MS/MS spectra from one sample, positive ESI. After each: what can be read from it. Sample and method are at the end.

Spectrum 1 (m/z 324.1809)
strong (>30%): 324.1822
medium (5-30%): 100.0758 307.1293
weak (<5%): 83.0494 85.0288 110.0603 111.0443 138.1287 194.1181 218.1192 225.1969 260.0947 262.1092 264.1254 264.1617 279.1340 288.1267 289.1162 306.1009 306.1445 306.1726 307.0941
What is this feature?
Best ion formula, uncertain: C17H26NO5+. It comes off at 1.7 min.

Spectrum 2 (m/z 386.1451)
strong (>30%): 287.0919 [C16H15O5+] 305.1031 [C16H17O6+] 323.1146 333.0978 [C17H17O7+] 351.1095 369.1218 386.1494 [C17H24NO9+ precursor]
medium (5-30%): 85.0287 [C4H5O2+] 87.0441 [C4H7O2+] 95.0492 [C6H7O+] 99.0441 [C5H7O2+] 100.0758 111.0440 [C6H7O2+] 215.1066 [C14H15O2+] 241.0860 [C15H13O3+] 259.0967 [C15H15O4+] 305.0664 [C15H13O7+] 315.0870 [C17H15O6+] 333.1349 351.0708 351.1447 368.0995
What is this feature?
Composition C17H24NO9+; not identified further. It comes off at 1.8 min.

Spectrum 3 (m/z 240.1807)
strong (>30%): 89.0599 [C4H9O2+] 133.0860 195.1230 [C8H19O5+]
medium (5-30%): 107.0704 [C4H11O3+] 115.0391 [C5H7O3+] 116.0424 151.0968 [C6H15O4+] 177.1123 [C8H17O4+]
weak (<5%): 75.0444 [C3H7O2+] 90.0632 103.0392 [C4H7O3+] 222.1110
What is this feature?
Likely formula C10H22O5 ([M+NH4]+, ion C10H26NO5+). It comes off at 1.9 min.

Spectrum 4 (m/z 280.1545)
strong (>30%): 280.1552 [C15H22NO4+ precursor]
medium (5-30%): 262.1051
weak (<5%): 95.0493 [C6H7O+] 111.0444 [C6H7O2+] 134.0967 [C9H12N+] 164.0709 [C9H10NO2+] 178.0861 [C10H12NO2+] 182.1176 [C10H16NO2+] 192.1024 [C11H14NO2+] 216.1026 [C13H14NO2+] 218.1181 [C13H16NO2+] 220.0979 [C12H14NO3+] 220.1328 [C13H18NO2+] 234.1118 [C13H16NO3+] 234.1501 [C14H20NO2+] 235.1099 244.0982 248.0917 262.0710 262.1484 262.1794 263.1031
Annotation?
Composition C15H22NO4+; not identified further. It comes off at 1.9 min.

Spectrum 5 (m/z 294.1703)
strong (>30%): 294.1710 [C16H24NO4+ precursor]
weak (<5%): 93.0701 [C7H9+] 95.0494 [C6H7O+] 101.0602 [C5H9O2+] 111.0444 [C6H7O2+] 113.0599 [C6H9O2+] 124.0759 [C7H10NO+] 125.0601 [C7H9O2+] 131.0706 [C6H11O3+] 230.1183 [C14H16NO2+] 230.1552 [C15H20NO+] 232.1342 [C14H18NO2+] 234.1129 [C13H16NO3+] 234.1492 [C14H20NO2+] 248.0925 248.1479 249.1248 258.1140 276.0873 276.1251 276.1614 277.1187
Best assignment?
Best ion formula, uncertain: C16H24NO4+. It comes off at 1.9 min.

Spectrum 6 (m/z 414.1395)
strong (>30%): 287.0918 [C16H15O5+] 315.0868 [C17H15O6+] 333.0978 [C17H17O7+] 351.1107 361.0906 361.1312 379.1008 379.1412 397.1138 [C18H21O10+]
medium (5-30%): 100.0756 111.0440 [C6H7O2+] 193.0500 [C10H9O4+] 259.0974 [C15H15O4+] 271.0969 [C16H15O4+] 297.1127 305.1031 [C16H17O6+] 315.1232 333.1354 343.0814 [C18H15O7+] 343.1189 396.1309 414.1405 [C18H24NO10+ precursor]
Best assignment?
Composition C18H24NO10+; not identified further. It comes off at 1.9 min.

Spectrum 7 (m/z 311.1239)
strong (>30%): 136.0759 [C8H10NO+] 293.1132 [C14H17N2O5+] 293.1586 311.1247 [C14H19N2O6+ precursor]
medium (5-30%): 122.0714 123.0794 124.0760 [C7H10NO+] 153.1025 [C8H13N2O+] 204.1022 [C12H14NO2+] 206.0827 222.1132 [C12H16NO3+] 247.1076 [C13H15N2O3+] 248.0925 [C13H14NO4+] 249.1239 [C13H17N2O3+] 251.1045 265.1186 [C13H17N2O4+] 266.1021 [C13H16NO5+] 275.1028 [C14H15N2O4+] 275.1379 276.0863 [C14H14NO5+] 294.0986 294.1372
What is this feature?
Likely formula C14H18N2O6 ([M+H]+, ion C14H19N2O6+). It comes off at 1.9 min.

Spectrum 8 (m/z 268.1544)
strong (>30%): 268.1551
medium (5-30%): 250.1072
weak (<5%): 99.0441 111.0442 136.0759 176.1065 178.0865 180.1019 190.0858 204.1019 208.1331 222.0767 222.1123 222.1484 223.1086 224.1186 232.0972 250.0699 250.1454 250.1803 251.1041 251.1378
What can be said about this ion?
Composition C14H22NO4+; not identified further. It comes off at 1.9 min.

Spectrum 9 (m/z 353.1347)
strong (>30%): 335.1243 [C16H19N2O6+] 353.1350 [C16H21N2O7+ precursor]
medium (5-30%): 95.0492 [C6H7O+] 99.0443 [C5H7O2+] 173.0964 [C12H13O+] 246.1134 [C14H16NO3+] 262.1081 [C14H16NO4+] 272.0916 [C15H14NO4+] 273.1243 [C15H17N2O3+] 289.1166 [C12H19NO7+•] 290.1043 291.1343 [C15H19N2O4+] 293.1132 [C14H17N2O5+] 307.1286 [C15H19N2O5+] 308.1165 317.1121 317.1468 318.0988 335.0858 335.1609 336.1103 336.1538
Which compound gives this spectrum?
Best ion formula, uncertain: C16H21N2O7+. It comes off at 2.0 min.

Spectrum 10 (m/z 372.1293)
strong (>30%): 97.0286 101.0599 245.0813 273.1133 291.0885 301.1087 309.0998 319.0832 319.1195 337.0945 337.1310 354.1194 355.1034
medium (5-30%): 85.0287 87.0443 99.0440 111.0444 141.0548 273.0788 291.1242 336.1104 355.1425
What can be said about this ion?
Composition C16H22NO9+; not identified further. It comes off at 2.0 min.

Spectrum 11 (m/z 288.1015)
strong (>30%): 96.0683 166.0739 [C8H10N2O2+•] 182.0928 [C8H12N3O2+] 246.0911 [C9H16N3O3S+]
medium (5-30%): 95.0605 [C5H7N2+] 111.0554 [C5H7N2O+] 122.0713 [C6H8N3+] 141.0479 [C6H9N2S+] 151.0323 [C7H7N2S+] 165.0902 168.0581 186.0696 [C7H12N3OS+] 192.0772 [C9H10N3O2+] 224.1056 225.1100 228.0806 [C9H14N3O2S+] 235.0966 253.1076 256.0764 270.0961 271.0812 288.1002 [C11H18N3O4S+ precursor]
Best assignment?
Likely formula C11H17N3O4S ([M+H]+, ion C11H18N3O4S+). Class: Carboxylic acids and derivatives. It comes off at 2.0 min.

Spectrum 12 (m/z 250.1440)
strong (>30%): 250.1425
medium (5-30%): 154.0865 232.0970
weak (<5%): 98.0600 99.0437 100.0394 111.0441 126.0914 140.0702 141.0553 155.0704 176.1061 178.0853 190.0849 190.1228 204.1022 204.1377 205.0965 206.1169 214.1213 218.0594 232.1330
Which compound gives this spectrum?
Precursor loses H2O to 232.1330, CH2O2 to 204.1377, C2H6O to 204.1022, C2H4O2 to 190.1228. Small ions: 155.0704 C8H11O3+, 154.0865 C8H12NO2+, 141.0553 C7H9O3+, 126.0914 C7H12NO+, 111.0441 C6H7O2+, 100.0394 C4H6NO2+, 98.0600 C5H8NO+. No confident formula. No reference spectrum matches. It comes off at 2.1 min.

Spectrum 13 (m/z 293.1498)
strong (>30%): 293.1514 [C15H21N2O4+ precursor]
medium (5-30%): 275.1036 275.1394 [C15H19N2O3+]
weak (<5%): 81.0702 [C6H9+] 83.0493 [C5H7O+] 95.0494 [C6H7O+] 104.0262 [C7H4O+•] 105.0701 [C8H9+] 109.0649 [C7H9O+] 135.0919 [C8H11N2+] 148.0396 [C8H6NO2+] 154.0865 [C8H12NO2+] 187.1120 [C13H15O+] 204.1021 [C12H14NO2+] 206.1177 [C12H16NO2+] 231.1133 [C13H15N2O2+] 247.1117 247.1455 249.1243 [C13H17N2O3+] 265.0827 276.1250 276.2328
Best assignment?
Likely formula C15H20N2O4 ([M+H]+, ion C15H21N2O4+). It comes off at 2.1 min.

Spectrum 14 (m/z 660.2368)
strong (>30%): 84.0446 [C4H6NO+] 102.0552 [C4H8NO2+] 130.0501 [C5H8NO3+] 144.0658 [C6H10NO3+] 147.0764 [C5H11N2O3+] 150.0551 [C8H8NO2+] 168.0657 [C8H10NO3+] 182.0813 [C9H12NO3+] 195.0767 [C9H11N2O3+] 196.0608 [C9H10NO4+] 213.0870 [C9H13N2O4+] 241.0820 [C10H13N2O5+] 255.0984 [C11H15N2O5+] 259.0927 [C10H15N2O6+]
medium (5-30%): 122.0604 [C7H8NO+] 161.0922 [C6H13N2O3+] 210.0773 227.1035 [C10H15N2O4+] 273.1087 [C11H17N2O6+] 596.2206 [C25H34N5O12+] 614.2311 [C25H36N5O13+] 642.2269 [C26H36N5O14+]
Annotation?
Likely formula C26H37N5O15 ([M+H]+, ion C26H38N5O15+). It comes off at 2.1 min.

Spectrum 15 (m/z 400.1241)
strong (>30%): 99.0441 [C5H7O2+] 111.0442 [C6H7O2+] 255.1022 [C16H15O3+] 273.1126 [C16H17O4+] 301.1076 319.0818 [C16H15O7+] 319.1188 329.1025 337.0933 337.1317 347.0762 [C17H15O8+] 347.1135 365.0879 [C17H17O9+] 365.1253 382.1086 383.1001 383.1435
medium (5-30%): 85.0286 [C4H5O2+] 201.0918 [C13H13O2+] 229.0865 [C14H13O3+] 291.0872 [C15H15O6+] 364.1024 [C17H18NO8+]
Which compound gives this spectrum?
Best ion formula, uncertain: C17H22NO10+. It comes off at 2.1 min.

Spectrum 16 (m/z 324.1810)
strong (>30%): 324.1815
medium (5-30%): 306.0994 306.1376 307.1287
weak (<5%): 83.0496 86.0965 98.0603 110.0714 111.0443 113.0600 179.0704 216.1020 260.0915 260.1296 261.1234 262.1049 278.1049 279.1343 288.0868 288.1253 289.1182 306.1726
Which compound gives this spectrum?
Best ion formula, uncertain: C17H26NO5+. This ion alone may not settle the call. It comes off at 2.2 min.

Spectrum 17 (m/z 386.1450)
strong (>30%): 287.0923 [C16H15O5+] 305.1035 323.1153 333.0979 [C17H17O7+] 351.1098 369.1201
medium (5-30%): 85.0287 [C4H5O2+] 87.0442 [C4H7O2+] 97.0286 [C5H5O2+] 99.0442 [C5H7O2+] 101.0598 [C5H9O2+] 111.0442 [C6H7O2+] 231.1017 [C14H15O3+] 241.0859 [C15H13O3+] 259.0974 [C15H15O4+] 287.1284 315.0871 [C17H15O6+] 315.1233 333.1349 351.0703 351.1452 368.1350 [C17H22NO8+]
Which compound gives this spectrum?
Likely formula C17H20O9 ([M+NH4]+, ion C17H24NO9+). It comes off at 2.2 min.

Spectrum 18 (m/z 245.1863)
strong (>30%): 114.0916 [C6H12NO+ (*C(=O)CCCCCN)] 228.1599 [C12H22NO3+] 245.1867 [C12H25N2O3+ precursor]
medium (5-30%): 96.0810 [C6H10N+] 132.1022 [C6H14NO2+ (*NCCCCCC(=O)O)] 227.1758 [C12H23N2O2+]
weak (<5%): 79.0545 [C6H7+] 97.0650 99.0444 115.0755 [C6H11O2+ (*CCCCCC(=O)O)] 142.0325 209.1649
Best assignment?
Likely N-(6-aminohexanoyl)-6-aminohexanoic acid, NCCCCCC(=O)NCCCCCC(=O)O (C12H24N2O3, [M+H]+). Class: Fatty Acyls. It comes off at 2.2 min.
Chance of each structure for C12H24N2O3 [M+H]+: 0.73 N-(6-aminohexanoyl)-6-aminohexanoic acid, NCCCCCC(=O)NCCCCCC(=O)O | 0.27 none of these

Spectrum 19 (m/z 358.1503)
strong (>30%): 231.1021 [C14H15O3+] 259.0972 [C15H15O4+] 277.1079 [C15H17O5+] 295.1197 305.1028 [C16H17O6+] 323.0772 323.1143 340.1036 341.1265
medium (5-30%): 114.0918 170.0817 [C8H12NO3+] 189.0909 [C12H13O2+] 217.0855 [C13H13O3+] 249.0747 277.0720 [C14H13O6+] 287.0919 [C16H15O5+] 294.0988 295.0824 [C14H15O7+] 305.0664 305.1389 322.0938 341.0881
Which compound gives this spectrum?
Likely formula C16H20O8 ([M+NH4]+, ion C16H24NO8+). It comes off at 2.2 min.

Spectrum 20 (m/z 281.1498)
strong (>30%): 281.1508 [C14H21N2O4+ precursor]
medium (5-30%): 124.0759 [C7H10NO+] 136.0620 162.0414 245.1286 [C14H17N2O2+] 263.1040 263.1396 [C14H19N2O3+]
weak (<5%): 147.0920 [C9H11N2+] 162.0914 [C10H12NO+] 168.0654 [C8H10NO3+] 176.1071 [C11H14NO+] 182.0814 [C9H12NO3+] 190.0863 [C11H12NO2+] 192.1021 [C11H14NO2+] 218.1180 [C13H16NO2+] 235.1106 235.1452 [C13H19N2O2+] 236.1280 [C13H18NO3+] 246.1134 [C14H16NO3+] 249.1241 [C13H17N2O3+] 264.0891 264.1210
What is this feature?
Best ion formula, uncertain: C14H21N2O4+. It comes off at 2.3 min.

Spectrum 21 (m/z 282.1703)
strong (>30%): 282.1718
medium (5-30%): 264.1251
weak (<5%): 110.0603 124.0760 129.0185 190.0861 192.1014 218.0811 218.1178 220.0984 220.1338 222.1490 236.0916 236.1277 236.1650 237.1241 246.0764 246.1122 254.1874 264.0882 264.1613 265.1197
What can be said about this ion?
Likely formula C15H23NO4 ([M+H]+, ion C15H24NO4+). It comes off at 2.3 min.

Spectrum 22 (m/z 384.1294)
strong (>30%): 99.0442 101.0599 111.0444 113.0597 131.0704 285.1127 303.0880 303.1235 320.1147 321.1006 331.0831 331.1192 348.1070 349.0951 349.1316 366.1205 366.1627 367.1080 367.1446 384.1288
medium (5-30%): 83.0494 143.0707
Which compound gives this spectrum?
Composition C17H22NO9+; not identified further. It comes off at 2.3 min.

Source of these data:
Source given for the study: environmental samples
Instrument: Q Exactive
Preparation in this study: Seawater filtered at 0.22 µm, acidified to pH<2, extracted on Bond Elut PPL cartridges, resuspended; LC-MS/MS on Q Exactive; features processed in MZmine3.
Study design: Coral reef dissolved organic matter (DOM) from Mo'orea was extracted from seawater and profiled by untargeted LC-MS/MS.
Material: seawater DOM (PPL extract)
Setting: coral reef, Mo'orea
Method: Q Exactive LC-MS/MS, PPL extract
Dataset: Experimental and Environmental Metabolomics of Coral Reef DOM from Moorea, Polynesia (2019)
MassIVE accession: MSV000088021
